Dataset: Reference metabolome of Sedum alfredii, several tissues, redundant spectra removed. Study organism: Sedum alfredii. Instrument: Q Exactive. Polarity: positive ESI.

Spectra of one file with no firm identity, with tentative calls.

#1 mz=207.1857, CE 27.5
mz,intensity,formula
115.9644,28,
116.9723,6,
124.1123,100,C8H14N+
133.9747,6,
184.0016,5,
207.1857,51,C13H23N2+ (precursor)
Annotation?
Tentative composition C13H23N2+. The call may need more than this one scan.

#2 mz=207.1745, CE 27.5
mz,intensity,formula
55.0552,6,C4H7+
67.0551,8,C5H7+
69.0707,7,C5H9+
71.0500,5,C4H7O+
79.0549,7,C6H7+
81.0706,14,C6H9+
83.0863,4,
91.0548,6,C7H7+
93.0705,25,C7H9+
95.0862,21,C7H11+
105.0704,15,C8H9+
107.0861,12,C8H11+
109.1017,16,C8H13+
111.0809,5,C7H11O+
115.9645,5,
119.0859,38,C9H11+
121.1015,45,C9H13+
123.0808,5,C8H11O+
123.1171,12,C9H15+
124.1124,100,
133.1014,16,C10H13+
135.1170,6,C10H15+
137.0964,5,C9H13O+
147.1169,10,C11H15+
149.1327,7,C11H17+
151.1120,4,
161.1328,5,C12H17+
189.1640,27,C14H21+
207.1721,16,
Annotation?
Composition C14H23O+; not identified further.

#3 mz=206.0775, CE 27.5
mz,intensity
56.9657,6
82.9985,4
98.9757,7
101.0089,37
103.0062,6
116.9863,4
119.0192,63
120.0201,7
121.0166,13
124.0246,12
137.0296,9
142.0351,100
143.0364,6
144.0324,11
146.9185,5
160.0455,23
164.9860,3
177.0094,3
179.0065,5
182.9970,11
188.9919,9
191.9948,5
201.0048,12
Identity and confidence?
Likely magnesium adduct ion: MgC8H12N3O2+.

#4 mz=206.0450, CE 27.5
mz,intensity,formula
178.0501,100,C9H8NO3+
206.0450,48,C10H8NO4+ (precursor)
Identity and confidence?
[M+H]+ of C10H7NO4, probably xanthurenic acid, O=C(O)c1cc(O)c2cccc(O)c2n1.
Structure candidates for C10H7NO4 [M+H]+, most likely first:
  0.71 xanthurenic acid, O=C(O)c1cc(O)c2cccc(O)c2n1
  0.04 6-hydroxykynurenic acid, O=C(O)c1cc(=O)c2cc(O)ccc2[nH]1
  0.25 none of these

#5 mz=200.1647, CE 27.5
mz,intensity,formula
70.0660,100,C4H8N+
84.0815,13,C5H10N+
200.1646,3,C11H22NO2+ (precursor)
Annotation?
Likely formula C11H21NO2 ([M+H]+, ion C11H22NO2+).

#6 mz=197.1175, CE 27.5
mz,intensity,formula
55.0551,5,C4H7+
67.0551,10,C5H7+
69.0707,5,C5H9+
70.9587,8,
71.0136,100,C3H3O2+
71.0499,6,C4H7O+
72.9378,4,
79.0551,4,C6H7+
81.0706,12,C6H9+
83.0862,10,C6H11+
85.0654,4,
85.1019,10,C6H13+
91.0548,5,C7H7+
93.0705,8,C7H9+
95.0861,11,C7H11+
97.0653,6,C6H9O+
105.0704,7,C8H9+
107.0860,23,C8H11+
109.0654,4,C7H9O+
109.1016,29,C8H13+
111.0810,8,C7H11O+
111.9849,7,
125.0964,16,C8H13O+
132.9585,16,
133.1014,9,C10H13+
135.1169,7,C10H15+
137.0597,7,C8H9O2+
137.0963,4,
139.0753,6,C8H11O2+
150.9690,12,
155.1067,89,C9H15O2+
155.9746,11,
161.0964,4,
173.9850,17,
179.1067,11,C11H15O2+
197.1172,47,C11H17O3+ (precursor)
Which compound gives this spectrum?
Likely formula C11H16O3 ([M+H]+, ion C11H17O3+).

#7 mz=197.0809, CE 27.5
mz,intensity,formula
55.0551,10,C4H7+
67.0551,24,C5H7+
69.0344,6,C4H5O+
70.9586,13,
79.0550,38,C6H7+
81.0706,15,C6H9+
91.0548,41,C7H7+
93.0705,28,C7H9+
95.0498,7,C6H7O+
95.0861,88,C7H11+
97.0290,16,C5H5O2+
97.0654,7,C6H9O+
99.0445,15,C5H7O2+
105.0703,75,C8H9+
107.0498,9,C7H7O+
107.0860,100,C8H11+
109.0652,18,C7H9O+
111.0809,22,C7H11O+
111.9849,16,
119.0605,7,
121.0651,8,C8H9O+
123.0807,51,C8H11O+
125.0600,29,C7H9O2+
127.0392,11,C6H7O3+
132.9585,33,
133.0649,30,C9H9O+
137.0599,45,C8H9O2+
137.0959,7,
139.0755,15,C8H11O2+
150.9688,22,
151.0754,66,C9H11O2+
155.9743,23,
173.9850,25,
179.0705,12,C10H11O3+
179.1067,12,
197.0808,28,C10H13O4+ (precursor)
Which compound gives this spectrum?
Tentatively Cantharidin, CC12C(=O)OC(=O)C1(C)C1CCC2O1 (C10H12O4, [M+H]+).
Structure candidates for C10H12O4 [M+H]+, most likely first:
  0.63 Cantharidin, CC12C(=O)OC(=O)C1(C)C1CCC2O1
  0.37 none of these

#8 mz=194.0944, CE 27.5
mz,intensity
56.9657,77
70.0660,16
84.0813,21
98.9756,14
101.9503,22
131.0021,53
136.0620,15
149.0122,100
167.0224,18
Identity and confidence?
Small ions: 84.0813 C5H10N+. Often a marker: 84.0813 (lysine or pipecolate immonium); isomers are possible. No confident formula. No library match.

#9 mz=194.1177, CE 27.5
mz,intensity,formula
55.0187,4,
67.0551,4,
69.9655,3,
79.0549,9,C6H7+
81.0705,11,C6H9+
91.0547,6,C7H7+
93.0705,5,C7H9+
96.0450,10,C5H6NO+
97.0653,8,C6H9O+
105.0702,4,
106.0656,18,C7H8N+
107.0860,5,C8H11+
120.0811,4,C8H10N+
124.0759,13,C7H10NO+
124.1122,5,C8H14N+
131.0856,8,C10H11+
132.0808,3,
133.0886,3,
134.0602,40,C8H8NO+
136.0759,4,C8H10NO+
138.1276,6,C9H16N+
148.1120,33,C10H14N+
149.0962,3,
166.1228,26,C10H16NO+
176.1071,100,C11H14NO+
177.0906,4,
194.1174,17,C11H16NO2+ (precursor)
Identity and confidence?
Likely formula C11H15NO2 ([M+H]+, ion C11H16NO2+).

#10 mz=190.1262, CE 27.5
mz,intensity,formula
57.0708,17,C4H9+
59.9911,3,CH2NS+
78.0016,27,CH4NOS+
86.0971,7,C5H12N+
134.0636,33,C5H12NOS+
148.0792,3,C6H14NOS+
149.0235,1,
190.1262,100,C9H20NOS+ (precursor)
Annotation?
Likely formula C9H19NOS ([M+H]+, ion C9H20NOS+).

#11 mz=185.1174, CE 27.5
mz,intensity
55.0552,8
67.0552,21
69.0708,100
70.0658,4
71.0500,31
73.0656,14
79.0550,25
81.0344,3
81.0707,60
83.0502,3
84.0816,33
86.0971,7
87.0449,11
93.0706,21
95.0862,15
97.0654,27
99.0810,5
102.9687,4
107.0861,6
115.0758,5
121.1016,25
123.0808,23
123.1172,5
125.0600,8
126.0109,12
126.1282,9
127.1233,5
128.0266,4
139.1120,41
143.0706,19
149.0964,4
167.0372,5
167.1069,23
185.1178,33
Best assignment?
Losses from the precursor: H2O to 167.1069, C3H6 to 143.0706, CH2O2 to 139.1120, CH2O2 + H2O to 121.1016. Small ions: 143.0706 C7H11O3+, 139.1120 C9H15O+, 127.1233 C7H15N2+, 125.0600 C7H9O2+, 123.1172 C9H15+, 123.0808 C8H11O+, 121.1016 C9H13+, 107.0861 C8H11+, 99.0810 C6H11O+, 97.0654 C6H9O+, 95.0862 C7H11+, 93.0706 C7H9+, 87.0449 C4H7O2+, 81.0707 C6H9+, 79.0550 C6H7+. No confident formula. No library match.

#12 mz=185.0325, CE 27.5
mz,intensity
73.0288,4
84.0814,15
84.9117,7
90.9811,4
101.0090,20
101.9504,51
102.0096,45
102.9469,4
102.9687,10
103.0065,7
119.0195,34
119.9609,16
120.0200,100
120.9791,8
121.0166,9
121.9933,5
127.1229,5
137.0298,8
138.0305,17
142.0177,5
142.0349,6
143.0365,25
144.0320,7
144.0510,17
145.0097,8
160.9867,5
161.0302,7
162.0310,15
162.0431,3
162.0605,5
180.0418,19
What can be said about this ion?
Small ions: 138.0305 C5H4N3O2+. No confident formula. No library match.

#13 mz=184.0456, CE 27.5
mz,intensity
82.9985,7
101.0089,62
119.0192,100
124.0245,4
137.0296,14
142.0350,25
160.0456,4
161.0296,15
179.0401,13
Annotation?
Likely magnesium adduct ion: MgC6H10NO4+.

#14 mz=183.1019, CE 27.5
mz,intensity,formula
55.0188,21,C3H3O+
55.0552,8,C4H7+
57.0706,3,
67.0551,52,C5H7+
69.0343,7,C4H5O+
69.0708,8,C5H9+
71.0499,7,C4H7O+
79.0549,15,C6H7+
81.0706,45,C6H9+
85.0656,6,C5H9O+
91.0547,6,C7H7+
93.0705,10,C7H9+
95.0498,17,C6H7O+
95.0861,24,C7H11+
97.0654,13,C6H9O+
98.9847,11,
99.0446,8,C5H7O2+
105.0342,8,C7H5O+
107.0858,5,C8H11+
109.0653,9,C7H9O+
109.1016,100,C8H13+
111.0445,5,C6H7O2+
113.0600,4,C6H9O2+
118.9678,3,
119.0860,13,C9H11+
121.1015,7,C9H13+
123.0811,9,C8H11O+
123.1167,4,
125.0600,47,C7H9O2+
137.0962,75,C9H13O+
143.0701,4,
153.0909,4,
155.1068,5,C9H15O2+
165.0912,41,C10H13O2+
165.1275,3,
183.1023,32,C10H15O3+ (precursor)
Annotation?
Likely formula C10H14O3 ([M+H]+, ion C10H15O3+).

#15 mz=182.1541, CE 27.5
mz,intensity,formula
55.0551,4,C4H7+
57.0708,2,C4H9+
58.0297,23,C2H4NO+
67.0551,13,C5H7+
69.0707,46,C5H9+
70.0658,2,
79.0549,4,C6H7+
81.0706,15,C6H9+
83.0497,2,
83.0862,5,C6H11+
84.0815,7,C5H10N+
91.0549,3,C7H7+
93.0705,8,C7H9+
95.0861,5,C7H11+
97.0655,3,C6H9O+
98.0604,2,C5H8NO+
98.0969,2,
98.9759,3,
100.0762,6,C5H10NO+
105.0704,10,C8H9+
107.0860,13,C8H11+
109.0652,2,
109.1016,36,C8H13+
112.0758,3,C6H10NO+
114.0917,12,C6H12NO+
123.1172,6,C9H15+
126.0916,12,C7H12NO+
133.1014,23,C10H13+
135.1171,13,C10H15+
138.1279,15,C9H16N+
147.1169,4,C11H15+
151.1119,9,C10H15O+
153.1276,11,C10H17O+
164.1437,2,C11H18N+
165.1274,3,C11H17O+
182.1542,100,C11H20NO+ (precursor)
What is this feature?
Likely formula C11H19NO ([M+H]+, ion C11H20NO+).

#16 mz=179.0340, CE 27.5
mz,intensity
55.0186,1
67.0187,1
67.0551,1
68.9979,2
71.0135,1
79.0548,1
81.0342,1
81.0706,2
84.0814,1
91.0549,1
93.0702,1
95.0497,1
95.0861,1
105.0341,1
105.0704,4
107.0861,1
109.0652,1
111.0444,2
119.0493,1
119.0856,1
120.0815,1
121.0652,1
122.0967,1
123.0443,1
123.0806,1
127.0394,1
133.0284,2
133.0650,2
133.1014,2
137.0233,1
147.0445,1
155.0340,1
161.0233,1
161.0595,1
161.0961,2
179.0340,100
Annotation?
Losses from the precursor: H2O to 161.0233, C2H2O to 137.0233, CH2O2 to 133.0284, C2H2O3 to 105.0341. Small ions: 137.0233 C7H5O3+, 123.0443 C7H7O2+, 95.0497 C6H7O+, 91.0549 C7H7+, 81.0342 C5H5O+, 79.0548 C6H7+, 71.0135 C3H3O2+. Often a marker: 91.0549 (benzyl or tropylium); isomers are possible. No confident formula. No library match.
